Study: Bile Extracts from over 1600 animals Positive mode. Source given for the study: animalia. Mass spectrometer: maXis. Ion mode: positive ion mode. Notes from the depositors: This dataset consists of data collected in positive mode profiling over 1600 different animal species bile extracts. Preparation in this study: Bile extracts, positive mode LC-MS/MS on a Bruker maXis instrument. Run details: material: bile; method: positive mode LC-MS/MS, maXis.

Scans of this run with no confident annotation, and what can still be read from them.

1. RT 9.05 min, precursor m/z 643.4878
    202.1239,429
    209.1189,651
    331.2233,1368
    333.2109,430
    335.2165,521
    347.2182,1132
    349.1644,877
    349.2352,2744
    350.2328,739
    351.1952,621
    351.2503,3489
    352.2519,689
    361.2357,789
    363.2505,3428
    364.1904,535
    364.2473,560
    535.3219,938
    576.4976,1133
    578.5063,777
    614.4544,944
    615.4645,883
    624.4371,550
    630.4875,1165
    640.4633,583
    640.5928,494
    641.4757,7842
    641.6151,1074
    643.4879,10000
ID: Tentative formulas, best first: C35H67N2O8+ 0.13. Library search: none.

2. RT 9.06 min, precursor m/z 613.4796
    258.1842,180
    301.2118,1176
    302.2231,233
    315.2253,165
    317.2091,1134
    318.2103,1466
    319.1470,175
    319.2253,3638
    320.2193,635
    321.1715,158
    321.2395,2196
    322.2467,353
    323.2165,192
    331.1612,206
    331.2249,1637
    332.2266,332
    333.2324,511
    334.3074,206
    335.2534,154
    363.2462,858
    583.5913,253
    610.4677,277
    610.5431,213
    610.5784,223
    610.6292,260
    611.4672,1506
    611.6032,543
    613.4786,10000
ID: Tentative composition C37H66NaO5+. Another ion of the same compound would help confirm this. Confidence 0.57.
Annotated peaks: 301.2118 C18H30NaO2+; 323.2165 C17H32NaO4+; 335.2534 C19H36NaO3+; 613.4786 C37H66NaO5+ (precursor)

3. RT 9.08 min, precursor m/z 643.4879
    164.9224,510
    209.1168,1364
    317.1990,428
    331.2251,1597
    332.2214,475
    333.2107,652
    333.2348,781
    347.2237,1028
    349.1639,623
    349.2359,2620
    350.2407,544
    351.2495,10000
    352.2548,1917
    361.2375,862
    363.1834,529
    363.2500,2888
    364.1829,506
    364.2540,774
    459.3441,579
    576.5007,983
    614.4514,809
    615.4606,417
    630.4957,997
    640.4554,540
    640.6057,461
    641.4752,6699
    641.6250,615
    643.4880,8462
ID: Tentative formulas, best first: C35H67N2O8+ 0.14. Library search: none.

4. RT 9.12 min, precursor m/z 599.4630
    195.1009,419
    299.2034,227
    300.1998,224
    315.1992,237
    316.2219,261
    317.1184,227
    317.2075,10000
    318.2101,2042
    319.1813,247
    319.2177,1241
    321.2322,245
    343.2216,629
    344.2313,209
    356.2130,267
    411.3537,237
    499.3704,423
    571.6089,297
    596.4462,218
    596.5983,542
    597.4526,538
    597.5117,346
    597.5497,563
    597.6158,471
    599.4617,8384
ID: Tentative composition C36H64NaO5+. Confidence 0.74.
Annotated peaks: 195.1009 C11H15O3+; 343.2216 C20H32NaO3+; 499.3704 C30H52NaO4+; 599.4617 C36H64NaO5+ (precursor)

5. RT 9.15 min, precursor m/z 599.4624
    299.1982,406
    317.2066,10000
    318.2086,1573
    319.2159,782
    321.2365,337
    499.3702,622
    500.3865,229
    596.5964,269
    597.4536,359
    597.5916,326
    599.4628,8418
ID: Ion C36H64NaO5+, likely [M+Na]+ of C36H64O5; structure open. Class: Fatty Acyls. Confidence 0.72.
Annotated peaks: 317.2066 C18H30NaO3+; 499.3702 C30H52NaO4+; 599.4628 C36H64NaO5+ (precursor)

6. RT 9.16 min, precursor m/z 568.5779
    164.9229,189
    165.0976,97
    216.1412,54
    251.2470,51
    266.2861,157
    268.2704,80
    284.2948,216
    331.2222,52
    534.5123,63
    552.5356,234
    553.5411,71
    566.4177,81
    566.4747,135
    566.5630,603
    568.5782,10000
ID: Reads as inorganic or metal-containing ion. This scan alone may not settle the call. Confidence 0.75.

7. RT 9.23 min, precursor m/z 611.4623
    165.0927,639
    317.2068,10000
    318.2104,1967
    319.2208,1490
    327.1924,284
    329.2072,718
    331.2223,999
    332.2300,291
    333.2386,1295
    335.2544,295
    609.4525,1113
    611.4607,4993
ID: Tentative composition C37H64NaO5+.
Annotated peaks: 317.2068 C18H30NaO3+; 319.2208 C18H32NaO3+; 331.2223 C19H32NaO3+; 611.4607 C37H64NaO5+ (precursor)

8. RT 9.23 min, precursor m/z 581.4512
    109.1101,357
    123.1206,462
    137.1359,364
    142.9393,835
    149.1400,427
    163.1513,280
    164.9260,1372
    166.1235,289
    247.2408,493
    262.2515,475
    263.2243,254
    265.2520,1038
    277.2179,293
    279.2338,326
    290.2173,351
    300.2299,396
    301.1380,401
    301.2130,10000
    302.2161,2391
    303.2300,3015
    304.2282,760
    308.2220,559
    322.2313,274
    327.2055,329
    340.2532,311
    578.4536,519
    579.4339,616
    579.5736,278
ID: Ion C36H62NaO4+, likely [M+Na]+ of C36H62O4; structure open. Class: Fatty Acyls. This scan alone may not settle the call. Confidence 0.90.
Chance of each structure for C36H62O4 [M+Na]+: FAHFA 18:2/18:2, CCCCCC=CCC=CCCCCCCCC(=O)OC(C=CCC=CCCCCC)CCCCCCC(=O)O, p=0.18; CCCCCC=CCC=CCCCCCCCC(=O)OC(C=CC=CCCCCCCCC(=O)O)CCCCC, p=0.09; none of these, p=0.73
Annotated peaks: 301.1380 C16H22NaO4+

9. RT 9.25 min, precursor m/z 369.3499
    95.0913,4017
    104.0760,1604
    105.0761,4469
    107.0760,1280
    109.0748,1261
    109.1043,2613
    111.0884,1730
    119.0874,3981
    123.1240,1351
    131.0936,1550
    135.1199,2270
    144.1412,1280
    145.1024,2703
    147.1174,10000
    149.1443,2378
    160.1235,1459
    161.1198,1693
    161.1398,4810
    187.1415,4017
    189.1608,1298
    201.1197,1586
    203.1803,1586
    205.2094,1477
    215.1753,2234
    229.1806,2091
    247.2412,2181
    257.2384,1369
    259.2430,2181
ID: Composition C27H45+; not identified further. This scan alone may not settle the call.

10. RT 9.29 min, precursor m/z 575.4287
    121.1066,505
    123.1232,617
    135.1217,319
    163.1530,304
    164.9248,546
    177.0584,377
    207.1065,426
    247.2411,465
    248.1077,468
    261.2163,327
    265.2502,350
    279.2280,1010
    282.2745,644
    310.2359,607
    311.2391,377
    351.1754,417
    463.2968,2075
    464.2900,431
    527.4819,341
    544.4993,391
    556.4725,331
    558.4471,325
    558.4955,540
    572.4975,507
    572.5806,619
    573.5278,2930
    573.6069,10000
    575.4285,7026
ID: Tentative composition C33H60NaO6+. This scan alone may not settle the call.

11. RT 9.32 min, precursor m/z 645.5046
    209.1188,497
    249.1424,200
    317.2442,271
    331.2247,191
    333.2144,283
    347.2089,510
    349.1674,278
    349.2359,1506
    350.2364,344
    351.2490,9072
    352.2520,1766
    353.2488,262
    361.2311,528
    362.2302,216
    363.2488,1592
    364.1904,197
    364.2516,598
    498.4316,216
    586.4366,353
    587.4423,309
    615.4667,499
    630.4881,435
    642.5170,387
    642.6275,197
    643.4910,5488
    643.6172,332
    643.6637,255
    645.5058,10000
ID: Tentative composition C38H70NaO6+. This scan alone may not settle the call. Confidence 0.75.
Annotated peaks: 209.1188 C12H17O3+; 361.2311 C20H34NaO4+; 645.5058 C38H70NaO6+ (precursor)

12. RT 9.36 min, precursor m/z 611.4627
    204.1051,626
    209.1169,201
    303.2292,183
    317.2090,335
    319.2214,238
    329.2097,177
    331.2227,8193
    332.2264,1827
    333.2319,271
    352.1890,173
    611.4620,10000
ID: Tentative composition C37H64NaO5+.
Annotated peaks: 331.2227 C19H32NaO3+; 611.4620 C37H64NaO5+ (precursor)

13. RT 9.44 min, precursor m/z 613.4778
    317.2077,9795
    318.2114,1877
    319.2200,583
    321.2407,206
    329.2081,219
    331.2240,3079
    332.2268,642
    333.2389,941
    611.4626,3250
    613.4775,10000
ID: Tentative composition C37H66NaO5+. This scan alone may not settle the call. Confidence 0.71.

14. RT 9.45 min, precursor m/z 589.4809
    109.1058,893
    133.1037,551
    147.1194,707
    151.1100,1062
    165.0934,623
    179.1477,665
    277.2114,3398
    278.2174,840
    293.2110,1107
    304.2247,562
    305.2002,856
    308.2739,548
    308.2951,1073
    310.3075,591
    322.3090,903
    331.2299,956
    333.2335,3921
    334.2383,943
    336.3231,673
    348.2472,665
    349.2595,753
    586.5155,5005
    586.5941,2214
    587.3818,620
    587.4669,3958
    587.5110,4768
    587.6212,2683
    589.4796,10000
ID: Composition C35H66NaO5+; not identified further. This scan alone may not settle the call.

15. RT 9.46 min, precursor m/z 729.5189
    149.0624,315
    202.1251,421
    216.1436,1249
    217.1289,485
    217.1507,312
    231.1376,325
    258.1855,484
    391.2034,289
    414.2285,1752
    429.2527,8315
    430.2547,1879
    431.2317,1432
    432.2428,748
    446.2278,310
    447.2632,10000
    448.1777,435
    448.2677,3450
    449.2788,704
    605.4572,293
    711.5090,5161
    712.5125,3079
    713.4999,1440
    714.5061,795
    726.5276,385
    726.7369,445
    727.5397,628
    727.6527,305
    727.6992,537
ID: Losses from the precursor: H2O to 711.5090. Tentative formulas, best first: C46H69N2O5+ 0.46. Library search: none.
